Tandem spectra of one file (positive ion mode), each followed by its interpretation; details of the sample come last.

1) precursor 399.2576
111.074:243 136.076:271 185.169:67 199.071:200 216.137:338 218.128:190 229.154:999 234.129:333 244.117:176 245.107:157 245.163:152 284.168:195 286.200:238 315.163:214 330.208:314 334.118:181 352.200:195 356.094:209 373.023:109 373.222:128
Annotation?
Tentative composition C19H35N4O5+. A better scan would help confirm this. Observed at 2.6 min.
Assigned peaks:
  136.076 = C8H10NO+
  199.071 = C8H11N2O4+
  216.137 = C14H18NO+ (loss of C5H17N3O4)
  218.128 = C12H16N3O+ (loss of C7H19NO4)
  229.154 = C11H21N2O3+ (loss of C8H14N2O2)
  244.117 = C11H18NO5+ (loss of C8H17N3)
  245.163 = C10H21N4O3+ (loss of C9H14O2)
  286.200 = C15H28NO4+ (loss of C4H7N3O)
  315.163 = C13H23N4O5+ (loss of C6H12)
Ranked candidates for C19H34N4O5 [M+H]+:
  0.18 CCC(C)C(NC(=O)C1CCCN1C(=O)C(NC(=O)C(C)N)C(C)C)C(=O)O
  0.04 CCC(C)C(NC(=O)C1CCCN1C(=O)C(NC(=O)CN)C(C)CC)C(=O)O (in silico)
  0.78 none of these

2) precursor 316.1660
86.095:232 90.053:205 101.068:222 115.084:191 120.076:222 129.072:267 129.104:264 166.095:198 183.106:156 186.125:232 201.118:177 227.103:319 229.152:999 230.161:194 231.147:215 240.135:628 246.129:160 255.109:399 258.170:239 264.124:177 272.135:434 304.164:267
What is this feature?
Tentative formulas, best first: C17H22N3O3+ 0.31. By mass alone: 115.084 C5H11N2O+, 86.095 C5H12N+. Observed at 2.4 min.

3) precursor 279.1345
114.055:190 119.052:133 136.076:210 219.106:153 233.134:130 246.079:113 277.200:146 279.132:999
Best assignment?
Tentative composition C14H19N2O4+. Another ion of the same compound would help confirm this. Observed at 1.2 min.

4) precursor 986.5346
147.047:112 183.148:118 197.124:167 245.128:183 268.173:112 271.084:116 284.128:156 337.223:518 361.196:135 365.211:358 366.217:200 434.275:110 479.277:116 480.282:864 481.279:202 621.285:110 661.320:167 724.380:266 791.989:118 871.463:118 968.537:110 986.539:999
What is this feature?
C51H72N9O11+; most likely C51H71N9O11 as [M+H]+. No structure assigned. Class: Carboxylic acids and derivatives. A better scan would help confirm this. Observed at 3.6 min.
Assigned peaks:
  183.148 = C10H19N2O+
  986.539 = precursor
Ranked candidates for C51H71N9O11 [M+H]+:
  0.42 CCC(C)C(NC(=O)C1CCCN1C(=O)CNC(=O)C1CCCN1C(=O)C(Cc1ccccc1)NC(=O)C1CCCN1C(=O)C(Cc1ccc(O)cc1)NC(=O)C(N)C(C)C)C(=O)N1CCCC1C(=O)O
  0.03 CC(C)CC(NC(=O)C1CCCN1C(=O)CNC(=O)C1CCCN1C(=O)C(Cc1ccccc1)NC(=O)C1CCCN1C(=O)C(Cc1ccc(O)cc1)NC(=O)C(N)C(C)C)C(=O)N1CCCC1C(=O)O (in silico)
  0.55 none of these

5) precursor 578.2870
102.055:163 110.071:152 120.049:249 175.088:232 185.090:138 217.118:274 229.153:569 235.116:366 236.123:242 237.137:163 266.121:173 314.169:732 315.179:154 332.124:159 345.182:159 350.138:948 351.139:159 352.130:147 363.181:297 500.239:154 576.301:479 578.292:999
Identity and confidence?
Neutral losses: C6H6 to 500.239. By mass alone: 102.055 C4H8NO2+. Observed at 2.2 min.

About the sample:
Sample origin: Staphylococcus aureus
Mass spectrometer: maXis
Preparation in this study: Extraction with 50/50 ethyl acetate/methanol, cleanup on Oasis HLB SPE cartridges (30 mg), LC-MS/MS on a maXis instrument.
Sample metadata: extract: ethyl acetate/methanol 50/50, SPE Oasis HLB; material: bacterial isolate extract; clinical group: atopic dermatitis
Title: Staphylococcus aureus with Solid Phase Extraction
